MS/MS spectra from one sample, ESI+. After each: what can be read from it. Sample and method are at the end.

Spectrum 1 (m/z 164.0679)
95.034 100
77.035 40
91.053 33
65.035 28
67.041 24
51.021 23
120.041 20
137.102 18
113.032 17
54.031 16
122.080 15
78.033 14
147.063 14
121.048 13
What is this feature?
Best ion formula, uncertain: C7H11NNaO2+. Another ion of the same compound would help confirm this. Retention 66 s.

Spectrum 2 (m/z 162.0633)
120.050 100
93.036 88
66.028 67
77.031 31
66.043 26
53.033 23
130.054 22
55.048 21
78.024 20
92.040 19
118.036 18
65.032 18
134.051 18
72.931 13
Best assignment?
Unassigned. Retention 52 s.

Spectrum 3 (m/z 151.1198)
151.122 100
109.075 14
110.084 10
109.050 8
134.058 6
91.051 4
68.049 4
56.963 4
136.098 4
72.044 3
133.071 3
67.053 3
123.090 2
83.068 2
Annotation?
Mass differences fit C2H4 to 123.090. Retention 48 s.

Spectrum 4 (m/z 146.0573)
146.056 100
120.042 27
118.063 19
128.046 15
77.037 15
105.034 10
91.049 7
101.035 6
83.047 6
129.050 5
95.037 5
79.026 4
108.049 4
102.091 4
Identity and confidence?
Mass differences fit H2O to 128.046, CO to 118.063, CH3NO to 101.035. Likely formula C7H9NO ([M+Na]+, ion C7H9NNaO+). This scan alone may not settle the call. Retention 66 s.
Ranked candidates for C7H9NO [M+Na]+: 2-Acetyl-1-methylpyrrole, CC(=O)c1cccn1C, p=0.07; o-Anisidine, COc1ccccc1N, p=0.04; 4-Ethyl-1H-pyrrole-2-carbaldehyde, CCc1c[nH]c(C=O)c1, p=0.03; not listed, p=0.86

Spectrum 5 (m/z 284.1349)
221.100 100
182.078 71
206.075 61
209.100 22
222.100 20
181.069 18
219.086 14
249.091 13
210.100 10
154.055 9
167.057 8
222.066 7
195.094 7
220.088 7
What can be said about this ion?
Best ion formula, uncertain: C11H18N5O4+. Some main peaks are unassigned, so the spectrum may be mixed. Retention 63 s.

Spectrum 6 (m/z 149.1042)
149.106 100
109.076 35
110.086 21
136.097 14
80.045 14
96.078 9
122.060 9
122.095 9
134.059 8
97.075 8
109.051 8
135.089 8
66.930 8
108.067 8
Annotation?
No annotation. Retention 47 s.

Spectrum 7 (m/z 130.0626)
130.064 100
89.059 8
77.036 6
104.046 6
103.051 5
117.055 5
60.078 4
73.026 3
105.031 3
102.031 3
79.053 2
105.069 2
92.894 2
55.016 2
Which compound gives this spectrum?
Mass differences fit HCN to 103.051, C2H4 to 102.031. Fragments with one fitting formula: 89.059 C4H9O2+, 55.016 C3H3O+. Commonly read as 89.059 (polyethylene glycol unit), though other structures fit. Retention 56 s.

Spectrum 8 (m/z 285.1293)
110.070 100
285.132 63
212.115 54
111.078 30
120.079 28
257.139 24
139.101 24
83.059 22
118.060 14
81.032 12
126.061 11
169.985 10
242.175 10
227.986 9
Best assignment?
Unassigned. Retention 44 s.

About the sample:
Species: Antarctic bacteria
Mass spectrometer: Agilent QTOF
Medium: R2YE
Treatment: untreated control
Dataset: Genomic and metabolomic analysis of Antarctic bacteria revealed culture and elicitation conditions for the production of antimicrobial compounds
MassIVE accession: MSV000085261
